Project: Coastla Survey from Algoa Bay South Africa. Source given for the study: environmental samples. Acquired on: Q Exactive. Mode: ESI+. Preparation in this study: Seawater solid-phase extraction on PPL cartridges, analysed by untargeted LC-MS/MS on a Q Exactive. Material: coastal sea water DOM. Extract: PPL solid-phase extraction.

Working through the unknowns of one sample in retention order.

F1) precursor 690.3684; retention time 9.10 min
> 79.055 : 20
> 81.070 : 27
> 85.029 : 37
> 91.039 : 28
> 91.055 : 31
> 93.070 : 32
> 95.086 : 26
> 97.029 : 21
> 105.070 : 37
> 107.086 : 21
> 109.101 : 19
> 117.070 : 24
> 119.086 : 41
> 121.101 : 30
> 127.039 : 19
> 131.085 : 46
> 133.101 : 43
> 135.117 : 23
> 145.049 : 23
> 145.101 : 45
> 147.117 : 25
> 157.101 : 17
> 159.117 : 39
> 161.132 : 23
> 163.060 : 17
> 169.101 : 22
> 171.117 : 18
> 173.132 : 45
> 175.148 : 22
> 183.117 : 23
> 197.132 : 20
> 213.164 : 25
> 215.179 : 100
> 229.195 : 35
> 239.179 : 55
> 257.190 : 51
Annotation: Ion formula probably C33H56NO14+.
Assigned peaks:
  79.055: C6H7+
  81.070: C6H9+
  85.029: C4H5O2+
  91.039: C3H7O3+
  91.055: C7H7+
  93.070: C7H9+
  95.086: C7H11+
  97.029: C5H5O2+
  105.070: C8H9+
  107.086: C8H11+
  109.101: C8H13+
  117.070: C9H9+
  119.086: C9H11+
  121.101: C9H13+
  127.039: C6H7O3+
  131.085: C10H11+
  133.101: C10H13+
  135.117: C10H15+
  145.049: C6H9O4+
  145.101: C11H13+
  147.117: C11H15+
  157.101: C12H13+
  159.117: C12H15+
  161.132: C12H17+
  163.060: C6H11O5+
  169.101: C13H13+
  171.117: C13H15+
  173.132: C13H17+
  175.148: C13H19+
  183.117: C14H15+
  197.132: C15H17+
  213.164: C16H21+
  215.179: C16H23+
  229.195: C17H25+
  239.179: C18H23+

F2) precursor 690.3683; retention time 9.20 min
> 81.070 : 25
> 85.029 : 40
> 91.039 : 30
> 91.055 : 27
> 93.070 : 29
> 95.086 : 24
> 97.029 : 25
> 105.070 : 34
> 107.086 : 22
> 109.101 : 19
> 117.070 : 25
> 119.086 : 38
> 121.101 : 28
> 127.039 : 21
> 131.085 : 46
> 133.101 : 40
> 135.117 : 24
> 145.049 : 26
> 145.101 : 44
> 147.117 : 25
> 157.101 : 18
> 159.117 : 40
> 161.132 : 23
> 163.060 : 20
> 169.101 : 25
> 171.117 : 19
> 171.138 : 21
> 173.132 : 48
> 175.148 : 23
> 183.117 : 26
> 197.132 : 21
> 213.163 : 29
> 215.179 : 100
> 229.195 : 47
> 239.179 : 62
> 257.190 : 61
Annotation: Ion formula probably C33H56NO14+.
Assigned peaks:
  81.070: C6H9+
  85.029: C4H5O2+
  91.039: C3H7O3+
  91.055: C7H7+
  93.070: C7H9+
  95.086: C7H11+
  97.029: C5H5O2+
  105.070: C8H9+
  107.086: C8H11+
  109.101: C8H13+
  117.070: C9H9+
  119.086: C9H11+
  121.101: C9H13+
  127.039: C6H7O3+
  131.085: C10H11+
  133.101: C10H13+
  135.117: C10H15+
  145.049: C6H9O4+
  145.101: C11H13+
  147.117: C11H15+
  157.101: C12H13+
  159.117: C12H15+
  161.132: C12H17+
  163.060: C6H11O5+
  169.101: C13H13+
  171.117: C13H15+
  171.138: C10H19O2+
  173.132: C13H17+
  175.148: C13H19+
  183.117: C14H15+
  197.132: C15H17+
  213.163: C16H21+
  215.179: C16H23+
  229.195: C17H25+
  239.179: C18H23+

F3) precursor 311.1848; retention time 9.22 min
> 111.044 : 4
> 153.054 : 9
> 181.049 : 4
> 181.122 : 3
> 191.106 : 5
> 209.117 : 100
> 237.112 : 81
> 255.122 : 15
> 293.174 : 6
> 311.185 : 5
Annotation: Ion C17H27O5+, likely [M+H]+ of C17H26O5; structure open.
Assigned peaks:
  111.044: C6H7O2+
  153.054: C8H9O3+ (C9H18O2 lost)
  181.049: C9H9O4+ (C8H18O lost)
  191.106: C12H15O2+ (C5H12O3 lost)
  209.117: C12H17O3+ (C5H10O2 lost)
  237.112: C13H17O4+ (C4H10O lost)
  311.185: precursor

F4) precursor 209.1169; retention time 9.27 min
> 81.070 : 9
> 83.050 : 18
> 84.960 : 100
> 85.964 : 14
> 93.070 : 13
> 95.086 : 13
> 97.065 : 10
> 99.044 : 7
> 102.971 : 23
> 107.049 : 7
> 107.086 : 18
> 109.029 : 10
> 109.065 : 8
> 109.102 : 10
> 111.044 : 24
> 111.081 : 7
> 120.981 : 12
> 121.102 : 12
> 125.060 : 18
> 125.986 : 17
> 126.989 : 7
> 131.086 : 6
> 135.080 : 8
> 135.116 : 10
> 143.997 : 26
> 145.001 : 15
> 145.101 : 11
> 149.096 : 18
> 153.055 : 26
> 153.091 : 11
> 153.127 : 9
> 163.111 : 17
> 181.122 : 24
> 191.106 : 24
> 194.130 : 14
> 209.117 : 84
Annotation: The ion is C12H17O3+.

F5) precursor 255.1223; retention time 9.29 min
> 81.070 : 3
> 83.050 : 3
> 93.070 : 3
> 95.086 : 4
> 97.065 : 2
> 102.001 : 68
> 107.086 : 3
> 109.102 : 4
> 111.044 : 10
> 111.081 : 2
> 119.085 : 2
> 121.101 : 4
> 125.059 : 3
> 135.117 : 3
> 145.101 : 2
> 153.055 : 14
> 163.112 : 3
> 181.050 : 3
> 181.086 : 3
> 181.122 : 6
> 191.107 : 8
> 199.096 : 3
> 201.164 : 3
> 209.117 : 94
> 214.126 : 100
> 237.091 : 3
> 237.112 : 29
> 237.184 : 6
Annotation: Ion C13H19O5+, likely [M+H]+ of C13H18O5; structure open. Much of the strong signal is not assigned to this ion.

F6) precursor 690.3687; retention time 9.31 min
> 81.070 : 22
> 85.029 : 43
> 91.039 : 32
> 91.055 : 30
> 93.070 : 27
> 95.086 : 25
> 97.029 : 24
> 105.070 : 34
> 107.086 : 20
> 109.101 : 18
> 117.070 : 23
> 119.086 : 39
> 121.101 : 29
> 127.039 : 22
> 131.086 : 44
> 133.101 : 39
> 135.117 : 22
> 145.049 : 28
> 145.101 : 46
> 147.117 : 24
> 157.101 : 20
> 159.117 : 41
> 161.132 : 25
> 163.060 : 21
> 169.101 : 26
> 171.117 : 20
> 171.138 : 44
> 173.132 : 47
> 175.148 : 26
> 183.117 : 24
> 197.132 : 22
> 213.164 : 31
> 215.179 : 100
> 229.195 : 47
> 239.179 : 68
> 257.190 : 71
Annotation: Ion formula probably C33H56NO14+.
Assigned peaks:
  81.070: C6H9+
  85.029: C4H5O2+
  91.039: C3H7O3+
  91.055: C7H7+
  93.070: C7H9+
  95.086: C7H11+
  97.029: C5H5O2+
  105.070: C8H9+
  107.086: C8H11+
  109.101: C8H13+
  117.070: C9H9+
  119.086: C9H11+
  121.101: C9H13+
  127.039: C6H7O3+
  131.086: C10H11+
  133.101: C10H13+
  135.117: C10H15+
  145.049: C6H9O4+
  145.101: C11H13+
  147.117: C11H15+
  157.101: C12H13+
  159.117: C12H15+
  161.132: C12H17+
  163.060: C6H11O5+
  169.101: C13H13+
  171.117: C13H15+
  171.138: C10H19O2+
  173.132: C13H17+
  175.148: C13H19+
  183.117: C14H15+
  197.132: C15H17+
  213.164: C16H21+
  215.179: C16H23+
  229.195: C17H25+
  239.179: C18H23+
  257.190: C18H25O+

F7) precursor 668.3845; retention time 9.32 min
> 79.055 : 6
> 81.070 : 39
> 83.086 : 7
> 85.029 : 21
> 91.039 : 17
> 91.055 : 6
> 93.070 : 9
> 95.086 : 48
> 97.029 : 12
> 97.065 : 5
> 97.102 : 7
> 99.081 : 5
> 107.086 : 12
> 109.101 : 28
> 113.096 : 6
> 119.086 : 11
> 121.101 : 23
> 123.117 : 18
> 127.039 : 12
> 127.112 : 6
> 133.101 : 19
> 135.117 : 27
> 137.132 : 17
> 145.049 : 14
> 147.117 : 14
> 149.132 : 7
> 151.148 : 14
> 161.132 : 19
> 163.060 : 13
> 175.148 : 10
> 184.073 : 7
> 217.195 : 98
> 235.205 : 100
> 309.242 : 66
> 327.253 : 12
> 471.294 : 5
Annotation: Ion formula probably C31H58NO14+.
Assigned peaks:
  79.055: C6H7+
  81.070: C6H9+
  83.086: C6H11+
  85.029: C4H5O2+
  91.039: C3H7O3+
  91.055: C7H7+
  93.070: C7H9+
  95.086: C7H11+
  97.029: C5H5O2+
  97.065: C6H9O+
  97.102: C7H13+
  99.081: C6H11O+
  107.086: C8H11+
  109.101: C8H13+
  113.096: C7H13O+
  119.086: C9H11+
  121.101: C9H13+
  123.117: C9H15+
  127.039: C6H7O3+
  127.112: C8H15O+
  133.101: C10H13+
  135.117: C10H15+
  137.132: C10H17+
  145.049: C6H9O4+
  147.117: C11H15+
  149.132: C11H17+
  151.148: C11H19+
  161.132: C12H17+
  163.060: C6H11O5+
  175.148: C13H19+
  217.195: C16H25+
  235.205: C16H27O+
  327.253: C19H35O4+

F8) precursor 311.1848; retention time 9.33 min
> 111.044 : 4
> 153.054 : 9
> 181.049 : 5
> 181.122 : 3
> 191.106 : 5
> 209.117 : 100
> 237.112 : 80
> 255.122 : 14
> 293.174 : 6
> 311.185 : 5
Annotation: Ion C17H27O5+, likely [M+H]+ of C17H26O5; structure open.
Assigned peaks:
  111.044: C6H7O2+
  153.054: C8H9O3+ (C9H18O2 lost)
  181.049: C9H9O4+ (C8H18O lost)
  191.106: C12H15O2+ (C5H12O3 lost)
  209.117: C12H17O3+ (C5H10O2 lost)
  237.112: C13H17O4+ (C4H10O lost)
  311.185: precursor

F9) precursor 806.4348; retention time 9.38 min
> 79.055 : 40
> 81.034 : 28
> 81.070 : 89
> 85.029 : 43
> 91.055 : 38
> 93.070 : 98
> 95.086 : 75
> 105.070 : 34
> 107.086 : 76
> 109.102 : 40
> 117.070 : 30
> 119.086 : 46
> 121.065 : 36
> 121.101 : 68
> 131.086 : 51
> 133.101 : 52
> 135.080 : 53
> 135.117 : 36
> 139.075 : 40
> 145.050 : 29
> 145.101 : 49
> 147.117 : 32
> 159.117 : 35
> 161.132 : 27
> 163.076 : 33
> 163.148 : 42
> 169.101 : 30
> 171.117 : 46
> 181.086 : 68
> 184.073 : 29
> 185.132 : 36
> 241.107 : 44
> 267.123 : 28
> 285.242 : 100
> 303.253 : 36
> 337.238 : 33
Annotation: Ion formula probably C35H68NO19+. This scan alone may not settle the call.
Assigned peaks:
  79.055: C6H7+
  81.034: C5H5O+
  81.070: C6H9+
  85.029: C4H5O2+
  91.055: C7H7+
  93.070: C7H9+
  95.086: C7H11+
  105.070: C8H9+
  107.086: C8H11+
  109.102: C8H13+
  117.070: C9H9+
  119.086: C9H11+
  121.065: C8H9O+
  121.101: C9H13+
  131.086: C10H11+
  133.101: C10H13+
  135.080: C9H11O+
  135.117: C10H15+
  139.075: C8H11O2+
  145.050: C6H9O4+
  145.101: C11H13+
  147.117: C11H15+
  159.117: C12H15+
  161.132: C12H17+
  163.076: C10H11O2+
  163.148: C12H19+
  169.101: C13H13+
  171.117: C13H15+
  181.086: C10H13O3+
  184.073: C9H12O4+•
  185.132: C14H17+
  241.107: C12H17O5+
  267.123: C14H19O5+
  303.253: C17H35O4+
  337.238: C20H33O4+

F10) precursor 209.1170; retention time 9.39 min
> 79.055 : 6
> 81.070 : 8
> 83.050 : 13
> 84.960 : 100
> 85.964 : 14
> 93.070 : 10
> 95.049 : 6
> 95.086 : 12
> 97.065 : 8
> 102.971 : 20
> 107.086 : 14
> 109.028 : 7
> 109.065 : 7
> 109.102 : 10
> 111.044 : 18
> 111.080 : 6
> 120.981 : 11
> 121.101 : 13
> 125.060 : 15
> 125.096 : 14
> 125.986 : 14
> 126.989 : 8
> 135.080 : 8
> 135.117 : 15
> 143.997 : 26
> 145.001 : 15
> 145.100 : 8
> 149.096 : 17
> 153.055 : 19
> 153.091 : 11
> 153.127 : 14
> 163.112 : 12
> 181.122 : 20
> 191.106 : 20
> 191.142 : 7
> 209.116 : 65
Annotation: The ion is C12H17O3+.

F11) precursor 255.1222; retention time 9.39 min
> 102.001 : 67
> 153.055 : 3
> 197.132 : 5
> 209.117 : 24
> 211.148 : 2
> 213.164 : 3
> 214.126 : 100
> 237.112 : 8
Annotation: The ion is C13H19O5+. This ion alone may not settle the call. Much of the strong signal is not assigned to this ion.

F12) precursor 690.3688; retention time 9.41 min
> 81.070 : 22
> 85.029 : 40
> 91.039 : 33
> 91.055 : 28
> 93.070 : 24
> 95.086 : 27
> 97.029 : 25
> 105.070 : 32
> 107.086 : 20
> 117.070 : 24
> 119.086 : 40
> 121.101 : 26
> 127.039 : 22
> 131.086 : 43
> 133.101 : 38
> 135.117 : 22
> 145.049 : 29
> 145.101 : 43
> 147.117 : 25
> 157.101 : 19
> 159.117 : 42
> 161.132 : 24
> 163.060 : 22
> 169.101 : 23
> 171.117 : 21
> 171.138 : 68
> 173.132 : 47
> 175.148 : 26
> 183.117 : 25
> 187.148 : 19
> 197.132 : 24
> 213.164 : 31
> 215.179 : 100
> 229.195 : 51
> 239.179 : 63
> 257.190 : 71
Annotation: Ion formula probably C33H56NO14+.
Assigned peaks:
  81.070: C6H9+
  85.029: C4H5O2+
  91.039: C3H7O3+
  91.055: C7H7+
  93.070: C7H9+
  95.086: C7H11+
  97.029: C5H5O2+
  105.070: C8H9+
  107.086: C8H11+
  117.070: C9H9+
  119.086: C9H11+
  121.101: C9H13+
  127.039: C6H7O3+
  131.086: C10H11+
  133.101: C10H13+
  135.117: C10H15+
  145.049: C6H9O4+
  145.101: C11H13+
  147.117: C11H15+
  157.101: C12H13+
  159.117: C12H15+
  161.132: C12H17+
  163.060: C6H11O5+
  169.101: C13H13+
  171.117: C13H15+
  171.138: C10H19O2+
  173.132: C13H17+
  175.148: C13H19+
  183.117: C14H15+
  187.148: C14H19+
  197.132: C15H17+
  213.164: C16H21+
  215.179: C16H23+
  229.195: C17H25+
  239.179: C18H23+
  257.190: C18H25O+

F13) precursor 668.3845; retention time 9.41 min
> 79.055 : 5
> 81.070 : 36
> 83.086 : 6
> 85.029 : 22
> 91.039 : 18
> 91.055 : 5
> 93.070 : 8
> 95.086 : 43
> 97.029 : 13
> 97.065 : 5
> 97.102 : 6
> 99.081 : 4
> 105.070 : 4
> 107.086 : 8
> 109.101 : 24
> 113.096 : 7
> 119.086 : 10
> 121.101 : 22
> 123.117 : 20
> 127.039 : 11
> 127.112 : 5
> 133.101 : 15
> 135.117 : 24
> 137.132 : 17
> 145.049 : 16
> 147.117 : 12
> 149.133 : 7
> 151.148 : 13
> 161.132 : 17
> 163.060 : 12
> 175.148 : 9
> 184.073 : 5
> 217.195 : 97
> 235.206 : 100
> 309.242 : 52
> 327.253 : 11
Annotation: Ion formula probably C31H58NO14+.
Assigned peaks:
  79.055: C6H7+
  81.070: C6H9+
  83.086: C6H11+
  85.029: C4H5O2+
  91.039: C3H7O3+
  91.055: C7H7+
  93.070: C7H9+
  95.086: C7H11+
  97.029: C5H5O2+
  97.065: C6H9O+
  97.102: C7H13+
  99.081: C6H11O+
  105.070: C8H9+
  107.086: C8H11+
  109.101: C8H13+
  113.096: C7H13O+
  119.086: C9H11+
  121.101: C9H13+
  123.117: C9H15+
  127.039: C6H7O3+
  127.112: C8H15O+
  133.101: C10H13+
  135.117: C10H15+
  137.132: C10H17+
  145.049: C6H9O4+
  147.117: C11H15+
  149.133: C11H17+
  151.148: C11H19+
  161.132: C12H17+
  163.060: C6H11O5+
  175.148: C13H19+
  217.195: C16H25+
  235.206: C16H27O+
  309.242: C19H33O3+
  327.253: C19H35O4+

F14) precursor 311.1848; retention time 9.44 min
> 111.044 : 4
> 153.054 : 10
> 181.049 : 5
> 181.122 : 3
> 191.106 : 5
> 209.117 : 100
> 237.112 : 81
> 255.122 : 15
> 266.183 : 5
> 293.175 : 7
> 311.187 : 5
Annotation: Ion C17H27O5+, likely [M+H]+ of C17H26O5; structure open.
Assigned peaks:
  111.044: C6H7O2+
  153.054: C8H9O3+ (C9H18O2 lost)
  181.049: C9H9O4+ (C8H18O lost)
  191.106: C12H15O2+ (C5H12O3 lost)
  209.117: C12H17O3+ (C5H10O2 lost)
  237.112: C13H17O4+ (C4H10O lost)
  255.122: C13H19O5+ (C4H8 lost)
  293.175: C17H25O4+ (H2O lost)
  311.187: precursor

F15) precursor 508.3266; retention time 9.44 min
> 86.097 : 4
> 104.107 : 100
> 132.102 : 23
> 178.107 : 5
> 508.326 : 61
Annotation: [M+H]+ of C28H45NO7; probably CCC=CCC=CCC=CCC=CCC=CCC(=O)OCC(O)COC(OCC[N+](C)(C)C)C(=O)[O-] or a near isomer.
Chance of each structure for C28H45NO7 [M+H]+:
  71% CCC=CCC=CCC=CCC=CCC=CCC(=O)OCC(O)COC(OCC[N+](C)(C)C)C(=O)[O-]
  29% other
Assigned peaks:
  86.097: C5H12N+
  104.107: C5H14NO+
  132.102: C6H14NO2+
  178.107: C7H16NO4+
  508.326: precursor

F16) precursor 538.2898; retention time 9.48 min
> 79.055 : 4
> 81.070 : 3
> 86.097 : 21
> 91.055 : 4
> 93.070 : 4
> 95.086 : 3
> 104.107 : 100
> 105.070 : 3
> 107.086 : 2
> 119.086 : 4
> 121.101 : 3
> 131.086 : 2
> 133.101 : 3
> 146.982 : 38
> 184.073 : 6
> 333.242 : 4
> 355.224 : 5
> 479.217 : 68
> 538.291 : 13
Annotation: A weak lead: LPC 18:4, C26H46NO7P, [M+Na]+.
Assigned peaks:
  86.097: C5H12N+
  93.070: C7H9+
  104.107: C5H14NO+
  146.982: C2H5NaO4P+
  479.217: C23H37NaO7P+ (C3H9N lost)
  538.291: precursor
